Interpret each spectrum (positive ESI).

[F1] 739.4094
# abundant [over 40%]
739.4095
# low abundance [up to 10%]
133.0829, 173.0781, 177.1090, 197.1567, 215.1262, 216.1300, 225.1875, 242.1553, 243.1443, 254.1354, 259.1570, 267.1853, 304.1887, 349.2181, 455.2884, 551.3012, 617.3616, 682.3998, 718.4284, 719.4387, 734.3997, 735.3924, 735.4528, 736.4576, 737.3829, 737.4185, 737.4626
The ion is C33H64NaO16+. This ion alone may not settle the call. Retention time: 4.0 min.

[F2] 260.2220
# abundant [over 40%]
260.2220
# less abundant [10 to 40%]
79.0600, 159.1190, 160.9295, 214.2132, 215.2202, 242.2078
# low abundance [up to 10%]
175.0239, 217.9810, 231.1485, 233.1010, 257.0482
Ion formula probably C14H30NO3+. Retention time: 4.1 min.

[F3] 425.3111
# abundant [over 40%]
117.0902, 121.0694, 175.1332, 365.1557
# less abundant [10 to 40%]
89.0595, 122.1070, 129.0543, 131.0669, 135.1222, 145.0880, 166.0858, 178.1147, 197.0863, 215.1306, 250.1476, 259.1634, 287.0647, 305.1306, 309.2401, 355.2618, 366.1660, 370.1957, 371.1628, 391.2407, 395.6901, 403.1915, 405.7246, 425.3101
Ion formula probably C21H45O8+. Retention time: 4.1 min.

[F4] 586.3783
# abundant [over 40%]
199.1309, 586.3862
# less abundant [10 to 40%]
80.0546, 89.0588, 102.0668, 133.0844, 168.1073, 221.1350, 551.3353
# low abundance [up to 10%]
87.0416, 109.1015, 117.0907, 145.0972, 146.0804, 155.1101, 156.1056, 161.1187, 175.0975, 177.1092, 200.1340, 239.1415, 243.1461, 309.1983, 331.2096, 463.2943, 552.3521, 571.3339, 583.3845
Low-mass fragments fit 146.0804 C6H12NO3+, 109.1015 C8H13+, 89.0588 C4H9O2+. Retention time: 4.1 min.

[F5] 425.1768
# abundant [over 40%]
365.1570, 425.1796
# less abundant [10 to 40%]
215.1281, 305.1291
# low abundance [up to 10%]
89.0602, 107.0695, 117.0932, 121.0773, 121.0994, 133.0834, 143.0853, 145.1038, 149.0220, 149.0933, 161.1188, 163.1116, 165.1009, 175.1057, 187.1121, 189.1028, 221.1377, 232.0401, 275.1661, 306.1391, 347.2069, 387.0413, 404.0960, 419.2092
Mass differences fit C2H4O2 to 365.1570. Low-mass fragments fit 163.1116 C11H15O+, 143.0853 C11H11+, 107.0695 C4H11O3+, 89.0602 C4H9O2+. Retention time: 4.1 min.

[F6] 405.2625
# abundant [over 40%]
323.2328 [C23H31O+ loss of CH6O4], 369.2404 [C24H33O3+ loss of 2 H2O], 387.2518 [C24H35O4+ loss of H2O]
# less abundant [10 to 40%]
115.0559, 121.1016, 145.1009 [C11H13+], 146.1106, 151.1161, 165.0897 [C10H13O2+], 166.0746, 197.1371, 213.1596, 225.1206, 227.1465, 227.1793 [C17H23+ loss of C7H14O5], 231.1712, 244.1436 [C16H20O2+•], 269.1362 [C14H21O5+ loss of C10H16], 293.1885 [C21H25O+ loss of C3H12O4], 321.2275, 324.2452, 341.2448 [C23H33O2+ loss of CH2O2 + H2O], 351.2283 [C24H31O2+ loss of 3 H2O], 364.6926, 370.2430, 371.2618, 388.2507, 389.2749
Ion C24H37O5+, likely [M+H]+ of C24H36O5; structure open. Class: Steroids and steroid derivatives. Estimated probability 0.72. Retention time: 4.0 min.
Structure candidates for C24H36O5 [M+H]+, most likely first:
- 0.09 2beta,3beta-Dihydroxy-6-oxo-5alpha-chol-7-en-24-oic acid, CC(CCC(=O)O)C1CCC2C3=CC(=O)C4CC(O)C(O)CC4(C)C3CCC21C
- 0.05 3alpha-Hydroxy-1,7-dioxo-5beta-cholan-24-oic Acid, CC(CCC(=O)O)C1CCC2C3C(=O)CC4CC(O)CC(=O)C4(C)C3CCC12C
- 0.03 3alpha,11-Dihydroxy-12-oxo-5beta-chol-9(11)-en-24-oic Acid, CC(CCC(=O)O)C1CCC2C3CCC4CC(O)CCC4(C)C3=C(O)C(=O)C12C
- 0.83 something else

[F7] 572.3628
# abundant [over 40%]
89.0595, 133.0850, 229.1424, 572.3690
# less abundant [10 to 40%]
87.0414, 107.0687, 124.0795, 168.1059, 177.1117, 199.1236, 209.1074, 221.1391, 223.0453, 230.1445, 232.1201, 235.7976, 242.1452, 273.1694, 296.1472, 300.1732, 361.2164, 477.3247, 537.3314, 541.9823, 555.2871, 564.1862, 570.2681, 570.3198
Low-mass fragments fit 107.0687 C4H11O3+, 89.0595 C4H9O2+. Retention time: 4.1 min.

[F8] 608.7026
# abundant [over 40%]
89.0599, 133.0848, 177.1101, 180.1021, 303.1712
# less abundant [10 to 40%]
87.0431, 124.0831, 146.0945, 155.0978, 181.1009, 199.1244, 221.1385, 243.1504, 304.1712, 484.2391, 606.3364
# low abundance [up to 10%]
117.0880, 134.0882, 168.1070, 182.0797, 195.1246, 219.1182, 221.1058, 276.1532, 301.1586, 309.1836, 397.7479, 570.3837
Low-mass fragments fit 89.0599 C4H9O2+, 87.0431 C4H7O2+. Retention time: 3.9 min.

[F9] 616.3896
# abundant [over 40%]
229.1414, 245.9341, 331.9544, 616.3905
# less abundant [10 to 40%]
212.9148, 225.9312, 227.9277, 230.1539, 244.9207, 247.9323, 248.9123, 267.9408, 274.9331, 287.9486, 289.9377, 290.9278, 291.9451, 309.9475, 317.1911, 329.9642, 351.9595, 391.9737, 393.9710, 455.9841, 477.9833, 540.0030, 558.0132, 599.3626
Ion C28H58NO13+, likely [M+NH4]+ of C28H54O13; structure open. Much of the strong signal is not assigned to this ion. Retention time: 4.1 min.

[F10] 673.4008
# abundant [over 40%]
215.1260 [C11H19O4+], 655.3890 [C31H59O14+ loss of H2O]
# less abundant [10 to 40%]
133.0837, 177.1092, 216.1313, 295.1414, 303.1831, 656.3981, 673.4003 [precursor]
# low abundance [up to 10%]
107.0680, 172.0736, 217.0779, 225.0732 [C11H13O5+], 259.1542 [C13H23O5+], 291.1260, 293.1608, 331.8181, 336.1277, 347.2088, 365.2014, 391.2524, 435.2503, 489.8917, 514.7255, 579.2879, 595.2363, 622.0490, 670.2723
Ion formula probably C31H61O15+. A better scan would help confirm this. Estimated probability 0.80. Retention time: 4.0 min.

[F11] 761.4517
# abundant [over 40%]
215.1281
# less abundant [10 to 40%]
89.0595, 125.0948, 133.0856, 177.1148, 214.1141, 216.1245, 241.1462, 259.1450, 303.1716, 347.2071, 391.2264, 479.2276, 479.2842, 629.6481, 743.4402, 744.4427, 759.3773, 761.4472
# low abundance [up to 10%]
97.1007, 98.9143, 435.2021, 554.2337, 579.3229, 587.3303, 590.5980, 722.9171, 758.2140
The ion is C35H69O17+. A better scan would help confirm this. Retention time: 4.0 min.

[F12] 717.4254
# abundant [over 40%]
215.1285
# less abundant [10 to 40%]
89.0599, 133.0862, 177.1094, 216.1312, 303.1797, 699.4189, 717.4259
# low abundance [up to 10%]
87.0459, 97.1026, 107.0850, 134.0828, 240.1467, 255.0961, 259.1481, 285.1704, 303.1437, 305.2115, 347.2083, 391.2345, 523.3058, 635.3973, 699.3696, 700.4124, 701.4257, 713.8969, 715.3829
The ion is C33H65O16+. A better scan would help confirm this. Retention time: 4.0 min.

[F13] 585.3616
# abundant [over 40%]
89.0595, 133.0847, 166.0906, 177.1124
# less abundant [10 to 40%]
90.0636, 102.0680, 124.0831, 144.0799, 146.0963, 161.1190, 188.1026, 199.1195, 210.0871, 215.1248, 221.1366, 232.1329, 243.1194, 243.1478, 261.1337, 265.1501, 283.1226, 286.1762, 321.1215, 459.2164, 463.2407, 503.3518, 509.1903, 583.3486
Low-mass fragments fit 146.0963 C10H12N+, 144.0799 C10H10N+, 89.0595 C4H9O2+. Retention time: 3.9 min.

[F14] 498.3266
# abundant [over 40%]
199.1314 [C11H19O3+]
# less abundant [10 to 40%]
89.0596 [C4H9O2+], 124.0819, 133.0854 [C6H13O3+], 177.1149, 345.1466
# low abundance [up to 10%]
80.0534, 87.0426 [C4H7O2+], 97.0651 [C6H9O+], 115.0756 [C6H11O2+], 146.0930, 168.1077, 196.1271, 200.1340, 201.1432, 223.1234, 237.1404, 268.2029 [C19H26N+], 295.6910, 310.8410, 337.0961, 345.1134, 345.1992, 374.1011, 458.1900, 463.2892 [C23H43O9+ loss of H2O + NH3], 481.2631, 481.2969 [C23H45O10+ loss of NH3]
Ion formula probably C23H48NO10+. A better scan would help confirm this. Estimated probability 0.76. Retention time: 4.0 min.

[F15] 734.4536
# abundant [over 40%]
215.1274 [C11H19O4+], 734.4536 [precursor]
# less abundant [10 to 40%]
133.0841 [C6H13O3+], 259.1512 [C13H23O5+]
# low abundance [up to 10%]
89.0598 [C4H9O2+], 125.0958 [C8H13O+], 197.1149 [C11H17O3+], 216.1308, 303.1829 [C18H25NO3+•], 304.1846, 347.2036 [C17H31O7+], 351.1889, 435.2579, 631.4879, 699.3995, 699.4340, 701.4220, 717.4196 [C33H65O16+ loss of NH3], 718.4256, 719.4281, 732.7673
Ion C33H68NO16+, likely [M+NH4]+ of C33H64O16; structure open. Estimated probability 0.90. Retention time: 4.0 min.
Structure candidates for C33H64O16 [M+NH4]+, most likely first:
- 0.19 O=C(O)CCCCCCCC(=O)OCCOCCOCCOCCOCCOCCOCCOCCOCCOCCOCCOCCO (in silico)
- 0.81 something else

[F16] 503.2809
# abundant [over 40%]
133.0859 [C6H13O3+], 503.2822 [precursor]
# less abundant [10 to 40%]
80.0556, 89.0592 [C4H9O2+], 124.0804, 155.0994, 177.1113, 345.1460
# low abundance [up to 10%]
87.0432 [C4H7O2+], 102.0669, 111.0704, 136.0502, 146.0945, 156.0763, 164.0987, 175.0172, 179.1111, 197.1035, 210.1268, 219.0401, 221.1420, 228.8053, 234.1218, 243.1576 [C13H23O4+], 265.1952 [C20H25+], 317.1497, 346.1410, 501.2890
Ion formula probably C23H44NaO10+. This ion alone may not settle the call. Estimated probability 0.76. Retention time: 4.0 min.

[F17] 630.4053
# abundant [over 40%]
199.1322 [C11H19O3+], 630.4050 [precursor]
# less abundant [10 to 40%]
87.0429 [C4H7O2+], 89.0588 [C4H9O2+], 133.0834, 595.3720, 596.3721
# low abundance [up to 10%]
97.0632 [C6H9O+], 102.0675, 176.0790, 177.1078, 200.1344, 205.0834 [C12H13O3+], 224.1174, 229.1445, 233.7883, 243.1594, 375.2269, 379.9885, 380.7011, 453.1635, 519.4703, 533.2692, 589.1562, 602.1241, 625.3941, 627.3205, 628.1300
Ion C29H60NO13+, likely [M+NH4]+ of C29H56O13; structure open. A better scan would help confirm this. Estimated probability 0.78. Retention time: 4.1 min.

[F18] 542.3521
# abundant [over 40%]
133.0845 [C6H13O3+], 199.1323 [C11H19O3+]
# less abundant [10 to 40%]
89.0598 [C4H9O2+], 102.0687, 124.0809, 177.1105, 200.1364, 542.3518 [precursor]
# low abundance [up to 10%]
80.0518, 87.0404, 91.0537 [C7H7+], 101.0615, 119.0831, 134.0948, 146.0939, 175.0946 [C8H15O4+], 188.1046 [C12H14NO+], 209.1427, 210.1115 [C11H16NO3+], 221.1431, 240.1540, 249.1370, 254.1478, 265.1602, 331.2199, 445.2790 [C23H41O8+ loss of C2H11NO3], 464.2509, 507.3120 [C25H47O10+ loss of H2O + NH3]
Ion formula probably C25H52NO11+. A better scan would help confirm this. Estimated probability 0.81. Retention time: 4.1 min.

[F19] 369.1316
# abundant [over 40%]
177.0527 [C10H9O3+ loss of C11H12O3]
# less abundant [10 to 40%]
145.0267 [C9H5O2+], 285.1125, 367.1362, 369.1318 [precursor]
# low abundance [up to 10%]
175.0728, 178.0559, 219.0626 [C12H11O4+ loss of C9H10O2], 245.0765
Ion C21H21O6+, likely [M+H]+ of C21H20O6; structure open. A better scan would help confirm this. Estimated probability 0.82. Retention time: 4.1 min.

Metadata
Source: Homo sapiens
Mass spectrometer: maXis
Study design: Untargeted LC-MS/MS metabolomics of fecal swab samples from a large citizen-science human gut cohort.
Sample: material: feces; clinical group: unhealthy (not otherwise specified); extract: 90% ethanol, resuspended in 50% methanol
Study: AmericanGut3K dataset
